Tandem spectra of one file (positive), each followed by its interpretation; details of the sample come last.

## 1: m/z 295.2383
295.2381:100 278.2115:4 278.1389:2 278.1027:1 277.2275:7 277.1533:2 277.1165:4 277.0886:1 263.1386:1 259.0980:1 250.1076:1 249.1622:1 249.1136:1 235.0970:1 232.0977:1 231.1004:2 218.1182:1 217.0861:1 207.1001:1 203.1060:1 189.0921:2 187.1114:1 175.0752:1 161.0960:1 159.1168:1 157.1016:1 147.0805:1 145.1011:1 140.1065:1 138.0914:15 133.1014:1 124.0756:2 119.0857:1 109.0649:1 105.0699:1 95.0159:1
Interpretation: Precursor loses NH3 to 278.2115, H2O to 277.2275. Main product ions: 278.2115 C17H28NO2+, 277.2275 C17H29N2O+, 138.0914 C8H12NO+. Best ion formula, uncertain: C17H31N2O2+. RT 3.7 min.

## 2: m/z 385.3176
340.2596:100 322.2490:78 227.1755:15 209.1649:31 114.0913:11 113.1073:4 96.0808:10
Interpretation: Precursor loses C2H7N to 340.2596. Fragments with one fitting formula: 114.0913 C6H12NO+, 96.0808 C6H10N+. Tentative formulas, best first: C20H41N4O3+ (score 0.81, explains 100%). Top candidate: [M+H]+ of C20H40N4O3. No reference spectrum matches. RT 3.7 min.

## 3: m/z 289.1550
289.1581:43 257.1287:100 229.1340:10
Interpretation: Precursor loses CH4O to 257.1287, C2H4O2 to 229.1340. Peaks explained: 257.1287 C15H17N2O2+, 229.1340 C14H17N2O+. [M+H]+ of C16H20N2O3; best candidate, uncertain: COC(=O)c1ccc(C)cc1C1=NC(C)(C(C)C)C(=O)N1. RT 3.7 min.
Candidates for C16H20N2O3 [M+H]+, with the chance of each: COC(=O)c1ccc(C)cc1C1=NC(C)(C(C)C)C(=O)N1, p=0.62; Imazamethabenz methyl (meta), COC(=O)c1cc(C)ccc1C1=NC(C)(C(C)C)C(=O)N1, p=0.16; Rollipyrrole, C=CC1=C(C)C(=O)NC1(C=C1NC(=O)C(CC)=C1C)OC, p=0.06; CCC1=C(C)C(=O)NC1=Cc1[nH]c(C)c(C(=O)OC)c1C, p=0.04; not listed, p=0.12

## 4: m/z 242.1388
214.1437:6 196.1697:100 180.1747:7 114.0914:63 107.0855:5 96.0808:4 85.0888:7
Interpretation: Main product ions: 214.1437 C11H20NO3+, 114.0914 C6H12NO+, 107.0855 C8H11+. Best ion formula, uncertain: C12H20NO4+. RT 3.7 min.

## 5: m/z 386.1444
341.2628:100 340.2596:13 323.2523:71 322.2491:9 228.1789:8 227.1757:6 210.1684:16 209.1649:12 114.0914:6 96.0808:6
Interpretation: Likely formula C17H20O9 ([M+NH4]+, ion C17H24NO9+). Some main peaks are unassigned, so the spectrum may be mixed. RT 3.7 min.

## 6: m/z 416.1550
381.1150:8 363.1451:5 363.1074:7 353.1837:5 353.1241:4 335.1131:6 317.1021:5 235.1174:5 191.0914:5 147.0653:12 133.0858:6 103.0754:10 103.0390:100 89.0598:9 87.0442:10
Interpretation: Likely formula C18H22O10 ([M+NH4]+, ion C18H26NO10+). RT 3.7 min.

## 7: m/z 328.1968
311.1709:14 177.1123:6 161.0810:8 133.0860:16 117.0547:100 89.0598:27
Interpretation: Precursor loses NH3 to 311.1709. Fragment formulas: 133.0860 C6H13O3+, 117.0547 C5H9O3+, 89.0598 C4H9O2+. Likely COC(=O)COCCOCCOCCOCCOCCO (C13H26O8, [M+NH4]+). Class: Carboxylic acids and derivatives. RT 3.8 min.
Candidates for C13H26O8 [M+NH4]+, with the chance of each: COC(=O)COCCOCCOCCOCCOCCO, p=0.73; not listed, p=0.27

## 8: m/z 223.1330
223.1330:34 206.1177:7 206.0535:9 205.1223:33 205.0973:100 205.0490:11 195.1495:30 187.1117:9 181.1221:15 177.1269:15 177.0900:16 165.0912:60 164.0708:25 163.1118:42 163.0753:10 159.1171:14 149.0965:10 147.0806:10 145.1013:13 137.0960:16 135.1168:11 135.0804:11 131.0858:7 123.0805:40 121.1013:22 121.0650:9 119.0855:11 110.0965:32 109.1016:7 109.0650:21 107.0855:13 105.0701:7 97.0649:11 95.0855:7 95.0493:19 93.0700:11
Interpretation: Precursor loses H2O to 205.1223, CH2O2 to 177.1269, C2H6O to 177.0900, C2H4O2 to 163.1118. Main product ions: 205.1223 C13H17O2+, 165.0912 C10H13O2+, 163.1118 C11H15O+, 121.1013 C9H13+, 109.0650 C7H9O+, 95.0493 C6H7O+. Ion formula C13H19O3+; adduct and structure open. RT 3.8 min.

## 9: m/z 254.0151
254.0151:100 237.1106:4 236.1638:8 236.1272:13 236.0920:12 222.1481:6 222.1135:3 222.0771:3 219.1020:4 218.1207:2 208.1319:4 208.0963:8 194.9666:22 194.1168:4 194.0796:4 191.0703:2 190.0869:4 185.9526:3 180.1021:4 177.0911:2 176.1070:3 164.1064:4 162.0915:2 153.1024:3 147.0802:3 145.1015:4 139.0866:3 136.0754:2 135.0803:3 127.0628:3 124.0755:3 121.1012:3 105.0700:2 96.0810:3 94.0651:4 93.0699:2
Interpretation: Precursor loses C5H8 to 185.9526. No formula scored well. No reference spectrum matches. RT 3.8 min.

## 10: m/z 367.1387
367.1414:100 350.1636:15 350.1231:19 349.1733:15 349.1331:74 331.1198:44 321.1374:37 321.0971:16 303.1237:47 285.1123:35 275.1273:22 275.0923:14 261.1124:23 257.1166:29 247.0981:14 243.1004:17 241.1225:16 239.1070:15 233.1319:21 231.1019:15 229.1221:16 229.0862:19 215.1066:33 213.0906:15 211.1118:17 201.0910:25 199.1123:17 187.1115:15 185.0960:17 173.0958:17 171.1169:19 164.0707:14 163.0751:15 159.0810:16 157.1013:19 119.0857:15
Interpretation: Precursor loses C2H6O to 321.0971, CH2O2 + H2O to 303.1237. Fragments with one fitting formula: 171.1169 C13H15+, 157.1013 C12H13+, 119.0857 C9H11+. No formula scored well. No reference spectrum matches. RT 3.8 min.

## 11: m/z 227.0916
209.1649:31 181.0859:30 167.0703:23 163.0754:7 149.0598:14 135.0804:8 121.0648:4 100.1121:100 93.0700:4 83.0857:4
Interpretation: Precursor loses CH2O2 to 181.0859, C2H4O2 to 167.0703. Peaks explained: 181.0859 C10H13O3+, 167.0703 C9H11O3+, 149.0598 C9H9O2+. Likely formula C11H14O5 ([M+H]+, ion C11H15O5+). Some main peaks are unassigned, so the spectrum may be mixed. RT 3.8 min.

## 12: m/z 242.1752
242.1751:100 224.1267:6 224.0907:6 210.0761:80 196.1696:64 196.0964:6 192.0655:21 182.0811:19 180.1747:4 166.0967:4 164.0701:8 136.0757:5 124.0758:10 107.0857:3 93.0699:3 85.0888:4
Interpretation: Precursor loses CH2O2 to 196.1696. Peaks explained: 196.1696 C12H22NO+, 180.1747 C12H22N+, 124.0758 C7H10NO+, 107.0857 C8H11+, 93.0699 C7H9+. Likely formula C13H23NO3 ([M+H]+, ion C13H24NO3+). RT 3.8 min.

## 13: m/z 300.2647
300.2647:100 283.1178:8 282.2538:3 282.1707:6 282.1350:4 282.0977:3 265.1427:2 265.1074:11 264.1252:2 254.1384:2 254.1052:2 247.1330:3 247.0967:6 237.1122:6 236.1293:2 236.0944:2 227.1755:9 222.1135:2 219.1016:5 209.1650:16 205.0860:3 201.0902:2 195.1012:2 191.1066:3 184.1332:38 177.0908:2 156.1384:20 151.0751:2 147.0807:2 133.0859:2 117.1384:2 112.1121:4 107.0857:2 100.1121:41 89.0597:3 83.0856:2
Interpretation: Likely formula C16H33N3O2 ([M+H]+, ion C16H34N3O2+). This scan alone may not settle the call. RT 3.8 min.
Candidates for C16H33N3O2 [M+H]+, with the chance of each: CCCCNC(=O)CCCCC(=O)NCCCCCCN (in silico), p=0.16; not listed, p=0.84

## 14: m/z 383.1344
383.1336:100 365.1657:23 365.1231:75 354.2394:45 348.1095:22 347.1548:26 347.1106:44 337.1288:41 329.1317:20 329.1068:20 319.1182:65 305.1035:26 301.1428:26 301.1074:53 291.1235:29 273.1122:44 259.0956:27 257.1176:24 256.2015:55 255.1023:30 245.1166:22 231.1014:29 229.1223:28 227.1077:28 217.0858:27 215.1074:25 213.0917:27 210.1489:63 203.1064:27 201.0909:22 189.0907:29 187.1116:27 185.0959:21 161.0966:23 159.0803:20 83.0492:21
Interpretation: Precursor loses H2O to 365.1231, CH2O2 to 337.1288, CH2O2 + H2O to 319.1182. Peaks explained: 365.1231 C18H21O8+, 319.1182 C17H19O6+, 301.1074 C17H17O5+. Likely formula C18H22O9 ([M+H]+, ion C18H23O9+). RT 3.8 min.

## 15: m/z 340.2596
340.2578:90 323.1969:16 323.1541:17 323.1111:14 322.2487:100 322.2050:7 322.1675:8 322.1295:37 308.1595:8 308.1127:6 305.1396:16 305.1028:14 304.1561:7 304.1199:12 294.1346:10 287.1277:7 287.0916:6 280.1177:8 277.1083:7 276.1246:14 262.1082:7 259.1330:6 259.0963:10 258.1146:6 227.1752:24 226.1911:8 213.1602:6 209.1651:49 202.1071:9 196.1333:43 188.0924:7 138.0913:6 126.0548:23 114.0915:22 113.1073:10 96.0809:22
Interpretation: Precursor loses H2O to 322.2487. Assigned ions: 322.2487 C18H32N3O2+, 227.1752 C12H23N2O2+, 209.1651 C12H21N2O+, 196.1333 C11H18NO2+, 126.0548 C6H8NO2+, 114.0915 C6H12NO+. [M+H]+ of C18H33N3O3; best candidate, uncertain: O=C1CCCCCNC(=O)CCCCCNC(=O)CCCCCN1. Class: Lactams. RT 3.8 min.
Candidates, with the chance of each: O=C1CCCCCNC(=O)CCCCCNC(=O)CCCCCN1 as [M+H]+, p=0.64; 6-[6-(6-aminohexanoylamino)hexanoylamino]hexanoic acid, NCCCCCC(=O)NCCCCCC(=O)NCCCCCC(=O)O as [M+H-H2O]+, p=0.03; not listed, p=0.33

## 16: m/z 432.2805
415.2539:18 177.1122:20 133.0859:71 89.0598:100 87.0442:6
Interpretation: Precursor loses NH3 to 415.2539. Likely Nonaethylene glycol, OCCOCCOCCOCCOCCOCCOCCOCCOCCO (C18H38O10, [M+NH4]+). Class: Organooxygen compounds. RT 3.9 min.
Candidates for C18H38O10 [M+NH4]+, with the chance of each: Nonaethylene glycol, OCCOCCOCCOCCOCCOCCOCCOCCOCCO, p=0.88; not listed, p=0.12

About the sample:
Source given for the study: environmental samples
MS platform: Q Exactive
Setting: dark incubation experiment
Material: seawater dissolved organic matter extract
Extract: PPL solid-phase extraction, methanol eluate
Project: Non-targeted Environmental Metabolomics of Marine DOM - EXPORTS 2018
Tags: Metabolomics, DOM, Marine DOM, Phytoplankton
